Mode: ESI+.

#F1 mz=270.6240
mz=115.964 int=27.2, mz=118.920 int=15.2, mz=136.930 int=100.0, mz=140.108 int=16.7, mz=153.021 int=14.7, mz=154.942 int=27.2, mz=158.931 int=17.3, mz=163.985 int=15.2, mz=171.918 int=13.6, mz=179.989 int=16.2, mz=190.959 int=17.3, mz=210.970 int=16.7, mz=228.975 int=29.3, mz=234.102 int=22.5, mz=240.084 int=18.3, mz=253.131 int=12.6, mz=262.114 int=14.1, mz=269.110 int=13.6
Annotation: No annotation. RT 492 s.

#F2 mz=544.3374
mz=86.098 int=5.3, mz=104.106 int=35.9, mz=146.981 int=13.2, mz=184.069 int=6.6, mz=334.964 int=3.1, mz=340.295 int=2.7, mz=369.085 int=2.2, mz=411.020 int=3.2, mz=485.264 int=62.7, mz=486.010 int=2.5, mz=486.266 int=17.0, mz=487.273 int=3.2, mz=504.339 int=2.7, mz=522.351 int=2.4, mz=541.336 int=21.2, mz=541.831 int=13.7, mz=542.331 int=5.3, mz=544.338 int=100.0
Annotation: C26H52NNaO7P+; most likely C26H52NO7P as [M+Na]+. No structure assigned. Likely class: Glycerophospholipids. RT 520 s.
Peaks:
  m/z 104.106 C5H14NO+
  m/z 146.981 C2H5NaO4P+
  m/z 485.264 C23H43NaO7P+ (loss of C3H9N)
  m/z 544.338 precursor

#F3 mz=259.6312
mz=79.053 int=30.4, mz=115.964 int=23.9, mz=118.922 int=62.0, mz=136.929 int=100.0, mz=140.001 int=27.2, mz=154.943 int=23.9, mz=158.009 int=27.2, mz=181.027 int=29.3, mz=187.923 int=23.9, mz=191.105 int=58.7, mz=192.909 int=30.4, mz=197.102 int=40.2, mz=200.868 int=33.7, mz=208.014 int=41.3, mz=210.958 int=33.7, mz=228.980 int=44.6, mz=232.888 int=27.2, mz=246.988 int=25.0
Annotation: Reads as inorganic or metal-containing ion. A better scan would help confirm this. RT 517 s.

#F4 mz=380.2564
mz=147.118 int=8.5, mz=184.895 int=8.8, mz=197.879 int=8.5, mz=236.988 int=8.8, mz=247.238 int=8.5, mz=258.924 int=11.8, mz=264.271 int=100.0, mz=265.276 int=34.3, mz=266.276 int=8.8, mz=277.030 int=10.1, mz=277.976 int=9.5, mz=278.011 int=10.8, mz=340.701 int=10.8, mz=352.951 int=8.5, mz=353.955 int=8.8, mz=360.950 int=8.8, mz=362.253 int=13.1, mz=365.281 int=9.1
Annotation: Ion formula C18H39NO5P+; adduct and structure open. Some main peaks are unassigned, so the spectrum may be mixed. RT 461 s.

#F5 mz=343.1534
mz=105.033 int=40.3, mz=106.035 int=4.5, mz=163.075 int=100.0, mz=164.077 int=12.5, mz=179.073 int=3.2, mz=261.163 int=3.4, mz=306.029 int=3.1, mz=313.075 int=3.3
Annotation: Likely Di(propylene glycol) dibenzoate, CC(COCC(C)OC(=O)c1ccccc1)OC(=O)c1ccccc1 (C20H22O5, [M+H]+). A better scan would help confirm this. RT 525 s.
Peaks:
  m/z 105.033 C7H5O+ benzoyl
  m/z 163.075 C10H11O2+
Structure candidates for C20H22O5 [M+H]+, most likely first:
  Di(propylene glycol) dibenzoate, CC(COCC(C)OC(=O)c1ccccc1)OC(=O)c1ccccc1, p=0.77
  2-(2-benzoyloxypropoxy)propyl benzoate, CC(COC(=O)c1ccccc1)OCC(C)OC(=O)c1ccccc1, p=0.03
  none of these, p=0.20

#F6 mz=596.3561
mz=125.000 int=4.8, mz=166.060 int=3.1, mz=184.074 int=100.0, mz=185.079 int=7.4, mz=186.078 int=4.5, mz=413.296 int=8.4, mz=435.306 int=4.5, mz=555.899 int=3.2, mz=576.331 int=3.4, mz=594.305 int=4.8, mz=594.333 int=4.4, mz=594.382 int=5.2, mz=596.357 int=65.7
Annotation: Tentatively the lipid PC 20:1;O2 (C28H54NO10P, [M+H]+). RT 520 s.
Peaks:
  m/z 125.000 C2H6O4P+
  m/z 435.306 C26H43O5+
  m/z 596.357 precursor

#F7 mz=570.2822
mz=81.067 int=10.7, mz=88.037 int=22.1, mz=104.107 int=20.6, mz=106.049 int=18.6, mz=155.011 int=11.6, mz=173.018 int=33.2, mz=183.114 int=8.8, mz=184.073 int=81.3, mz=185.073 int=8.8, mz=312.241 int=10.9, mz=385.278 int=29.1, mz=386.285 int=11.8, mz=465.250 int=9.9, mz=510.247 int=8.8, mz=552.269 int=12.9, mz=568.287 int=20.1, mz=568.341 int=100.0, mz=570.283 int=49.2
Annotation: Tentative composition C28H45NO9P+. A better scan would help confirm this. RT 496 s.

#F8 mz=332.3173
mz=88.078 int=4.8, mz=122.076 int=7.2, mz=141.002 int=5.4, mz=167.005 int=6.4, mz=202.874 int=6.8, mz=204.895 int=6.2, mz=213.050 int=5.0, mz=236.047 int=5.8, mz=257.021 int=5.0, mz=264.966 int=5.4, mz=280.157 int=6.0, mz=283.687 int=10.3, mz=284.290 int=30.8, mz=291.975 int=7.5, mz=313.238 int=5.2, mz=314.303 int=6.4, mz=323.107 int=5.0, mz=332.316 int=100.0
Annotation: Tentative composition C19H42NO3+. A better scan would help confirm this. RT 484 s.

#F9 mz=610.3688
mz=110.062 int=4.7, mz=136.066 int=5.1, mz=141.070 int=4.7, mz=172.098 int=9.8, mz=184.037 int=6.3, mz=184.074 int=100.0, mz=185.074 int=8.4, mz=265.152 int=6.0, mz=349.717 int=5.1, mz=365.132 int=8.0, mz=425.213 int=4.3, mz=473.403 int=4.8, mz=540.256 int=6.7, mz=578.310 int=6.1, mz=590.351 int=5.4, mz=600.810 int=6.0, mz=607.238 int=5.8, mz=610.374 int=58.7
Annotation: C29H57NO10P+; most likely C29H56NO10P as [M+H]+. No structure assigned. Likely class: Glycerophospholipids. A better scan would help confirm this. RT 524 s.
Peaks:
  m/z 141.070 C11H9+
  m/z 172.098 C8H14NO3+
  m/z 184.037 C4H11NO5P+
  m/z 610.374 precursor

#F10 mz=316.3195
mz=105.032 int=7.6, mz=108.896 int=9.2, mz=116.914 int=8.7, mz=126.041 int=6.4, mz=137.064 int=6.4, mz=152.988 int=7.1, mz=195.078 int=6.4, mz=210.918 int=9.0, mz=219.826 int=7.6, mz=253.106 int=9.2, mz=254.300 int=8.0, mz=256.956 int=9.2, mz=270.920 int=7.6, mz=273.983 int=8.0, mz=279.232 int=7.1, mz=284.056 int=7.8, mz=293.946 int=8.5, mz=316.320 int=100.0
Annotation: Tentative composition C19H42NO2+. A better scan would help confirm this. RT 482 s.

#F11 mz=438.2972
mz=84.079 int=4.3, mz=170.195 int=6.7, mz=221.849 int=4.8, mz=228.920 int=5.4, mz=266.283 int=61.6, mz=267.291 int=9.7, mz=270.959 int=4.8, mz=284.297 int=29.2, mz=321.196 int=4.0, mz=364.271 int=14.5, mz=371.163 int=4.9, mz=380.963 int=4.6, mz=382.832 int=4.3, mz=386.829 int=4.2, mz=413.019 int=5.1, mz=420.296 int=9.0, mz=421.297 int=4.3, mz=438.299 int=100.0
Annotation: Tentatively the lipid LPE O-16:1 (C21H44NO6P, [M+H]+). RT 519 s.
Peaks:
  m/z 266.283 C18H36N+
  m/z 284.297 C18H38NO+
  m/z 438.299 precursor

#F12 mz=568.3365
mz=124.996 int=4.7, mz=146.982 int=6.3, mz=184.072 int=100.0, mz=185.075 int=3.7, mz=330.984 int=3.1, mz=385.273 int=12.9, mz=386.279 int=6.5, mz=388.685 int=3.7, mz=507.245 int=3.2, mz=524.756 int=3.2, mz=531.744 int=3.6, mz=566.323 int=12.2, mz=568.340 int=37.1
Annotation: Likely the lipid LPC 22:6 (C30H50NO7P, [M+H]+). A better scan would help confirm this. RT 488 s.
Peaks:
  m/z 184.072 C5H15NO4P+
  m/z 386.279 C21H41NO3P+
  m/z 568.340 precursor

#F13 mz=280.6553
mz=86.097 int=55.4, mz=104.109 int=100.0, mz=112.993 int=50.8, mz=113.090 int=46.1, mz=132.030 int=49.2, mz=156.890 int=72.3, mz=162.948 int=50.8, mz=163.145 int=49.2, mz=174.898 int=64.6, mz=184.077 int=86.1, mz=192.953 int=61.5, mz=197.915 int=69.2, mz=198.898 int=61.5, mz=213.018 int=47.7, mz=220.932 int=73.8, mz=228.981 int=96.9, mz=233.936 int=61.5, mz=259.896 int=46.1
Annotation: Reads as inorganic or metal-containing ion. A better scan would help confirm this. RT 522 s.

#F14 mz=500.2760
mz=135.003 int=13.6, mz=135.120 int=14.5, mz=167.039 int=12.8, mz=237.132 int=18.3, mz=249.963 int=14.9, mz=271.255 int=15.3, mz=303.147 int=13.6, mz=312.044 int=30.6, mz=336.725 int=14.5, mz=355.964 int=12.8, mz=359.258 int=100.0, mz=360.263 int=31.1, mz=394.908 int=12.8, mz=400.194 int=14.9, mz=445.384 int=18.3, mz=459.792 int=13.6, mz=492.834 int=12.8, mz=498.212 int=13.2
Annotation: Tentative composition C25H43NO7P+. Some main peaks are unassigned, so the spectrum may be mixed. RT 464 s.

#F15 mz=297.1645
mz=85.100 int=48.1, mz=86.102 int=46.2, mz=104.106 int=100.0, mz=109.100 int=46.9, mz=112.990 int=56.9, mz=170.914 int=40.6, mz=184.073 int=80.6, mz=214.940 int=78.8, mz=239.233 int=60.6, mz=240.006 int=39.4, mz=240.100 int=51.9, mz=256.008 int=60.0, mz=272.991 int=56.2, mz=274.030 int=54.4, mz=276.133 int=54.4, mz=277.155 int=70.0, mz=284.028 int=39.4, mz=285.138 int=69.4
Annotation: Unknown. RT 509 s.

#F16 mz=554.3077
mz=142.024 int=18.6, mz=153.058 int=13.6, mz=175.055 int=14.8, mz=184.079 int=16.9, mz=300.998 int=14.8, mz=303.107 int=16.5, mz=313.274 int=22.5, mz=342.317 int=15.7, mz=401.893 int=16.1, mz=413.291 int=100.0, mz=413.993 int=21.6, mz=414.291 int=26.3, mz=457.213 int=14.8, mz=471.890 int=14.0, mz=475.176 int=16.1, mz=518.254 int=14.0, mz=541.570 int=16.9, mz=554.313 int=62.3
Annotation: Tentative composition C25H49NO10P+. RT 518 s.

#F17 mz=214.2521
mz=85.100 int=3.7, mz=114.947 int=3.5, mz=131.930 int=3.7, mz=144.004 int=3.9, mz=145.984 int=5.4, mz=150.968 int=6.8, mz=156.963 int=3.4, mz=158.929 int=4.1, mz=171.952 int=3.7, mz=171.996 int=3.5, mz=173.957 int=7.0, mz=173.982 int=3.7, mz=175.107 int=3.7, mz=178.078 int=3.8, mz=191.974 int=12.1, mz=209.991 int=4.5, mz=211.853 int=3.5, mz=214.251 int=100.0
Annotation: Tentative composition C14H32N+. A better scan would help confirm this. RT 462 s.

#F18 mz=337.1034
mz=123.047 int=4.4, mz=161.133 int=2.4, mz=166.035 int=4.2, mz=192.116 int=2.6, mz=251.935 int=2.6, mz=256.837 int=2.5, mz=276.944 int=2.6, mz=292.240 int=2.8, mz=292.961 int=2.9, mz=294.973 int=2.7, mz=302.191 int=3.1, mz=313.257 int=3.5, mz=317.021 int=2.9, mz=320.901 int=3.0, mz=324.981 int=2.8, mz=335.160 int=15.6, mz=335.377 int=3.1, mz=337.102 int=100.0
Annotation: Tentative composition C18H18NaO5+. This ion alone may not settle the call. RT 469 s.

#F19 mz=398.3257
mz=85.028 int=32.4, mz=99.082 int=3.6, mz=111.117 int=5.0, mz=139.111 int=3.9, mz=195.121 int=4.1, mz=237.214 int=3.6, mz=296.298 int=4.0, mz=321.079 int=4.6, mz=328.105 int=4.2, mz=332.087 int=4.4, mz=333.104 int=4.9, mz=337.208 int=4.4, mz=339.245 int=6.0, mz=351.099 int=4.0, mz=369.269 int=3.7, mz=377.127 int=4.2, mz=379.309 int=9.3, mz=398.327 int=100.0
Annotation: Tentative composition C23H44NO4+. RT 494 s.

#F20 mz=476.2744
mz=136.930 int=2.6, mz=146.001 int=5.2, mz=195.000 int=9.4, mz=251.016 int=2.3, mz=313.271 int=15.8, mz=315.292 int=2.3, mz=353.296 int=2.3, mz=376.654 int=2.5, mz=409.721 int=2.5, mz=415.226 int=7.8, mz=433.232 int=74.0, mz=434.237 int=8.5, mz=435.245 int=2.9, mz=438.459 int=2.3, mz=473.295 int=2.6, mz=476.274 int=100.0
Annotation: C21H44NNaO7P+; most likely C21H44NO7P as [M+Na]+. No structure assigned. Likely class: Glycerophospholipids. RT 506 s.
Peaks:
  m/z 146.001 C4H5NO3P+
  m/z 313.271 C19H37O3+
  m/z 433.232 C19H39NaO7P+ (loss of C2H5N)
  m/z 476.274 precursor

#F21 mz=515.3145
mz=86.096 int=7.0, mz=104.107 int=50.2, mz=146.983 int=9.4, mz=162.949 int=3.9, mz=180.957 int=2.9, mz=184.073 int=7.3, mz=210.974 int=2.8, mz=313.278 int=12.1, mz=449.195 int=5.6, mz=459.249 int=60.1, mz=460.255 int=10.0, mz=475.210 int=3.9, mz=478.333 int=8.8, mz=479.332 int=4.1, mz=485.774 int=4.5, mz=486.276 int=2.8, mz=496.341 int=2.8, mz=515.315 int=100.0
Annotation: Mass differences fit C4H8 to 459.249. RT 508 s.

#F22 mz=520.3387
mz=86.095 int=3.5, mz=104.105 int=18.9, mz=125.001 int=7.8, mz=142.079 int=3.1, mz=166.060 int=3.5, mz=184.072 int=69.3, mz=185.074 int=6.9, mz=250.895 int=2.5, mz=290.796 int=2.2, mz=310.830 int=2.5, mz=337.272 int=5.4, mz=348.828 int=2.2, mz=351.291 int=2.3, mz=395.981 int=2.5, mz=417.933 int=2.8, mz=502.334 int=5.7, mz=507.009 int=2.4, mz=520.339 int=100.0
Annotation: Tentatively the lipid LPC 18:2 (C26H50NO7P, [M+H]+). A better scan would help confirm this. RT 495 s.
Peaks:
  m/z 125.001 C2H6O4P+
  m/z 184.072 C5H15NO4P+
  m/z 337.272 C21H37O3+
  m/z 520.339 precursor

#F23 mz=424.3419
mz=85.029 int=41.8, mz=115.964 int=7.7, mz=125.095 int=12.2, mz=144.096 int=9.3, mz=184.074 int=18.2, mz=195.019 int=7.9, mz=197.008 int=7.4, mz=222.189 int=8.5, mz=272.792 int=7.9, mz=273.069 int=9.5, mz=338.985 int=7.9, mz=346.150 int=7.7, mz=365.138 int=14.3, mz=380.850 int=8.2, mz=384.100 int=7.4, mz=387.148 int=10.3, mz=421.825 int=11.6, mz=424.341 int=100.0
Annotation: No confident match or formula. RT 512 s.

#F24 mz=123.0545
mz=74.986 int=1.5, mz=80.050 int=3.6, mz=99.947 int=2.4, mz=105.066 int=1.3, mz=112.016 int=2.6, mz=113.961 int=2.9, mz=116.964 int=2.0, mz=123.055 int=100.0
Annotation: Tentatively Nicotinamide, NC(=O)c1cccnc1 (C6H6N2O, [M+H]+). RT 516 s.

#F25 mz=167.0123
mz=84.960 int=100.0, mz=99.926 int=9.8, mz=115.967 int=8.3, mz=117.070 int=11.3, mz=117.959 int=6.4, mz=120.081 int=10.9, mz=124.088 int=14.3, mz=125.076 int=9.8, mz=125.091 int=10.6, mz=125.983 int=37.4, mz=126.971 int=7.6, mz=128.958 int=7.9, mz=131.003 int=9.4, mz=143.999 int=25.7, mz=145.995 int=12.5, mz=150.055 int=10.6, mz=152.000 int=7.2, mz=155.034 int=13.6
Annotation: Reads as inorganic or metal-containing ion. A better scan would help confirm this. RT 489 s.

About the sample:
Instrument: maXis
Study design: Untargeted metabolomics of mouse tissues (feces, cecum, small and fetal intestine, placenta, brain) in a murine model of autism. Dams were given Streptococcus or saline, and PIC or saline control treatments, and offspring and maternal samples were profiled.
Run type: pooled QC
Data set: CalTech murine model autism study
Tags: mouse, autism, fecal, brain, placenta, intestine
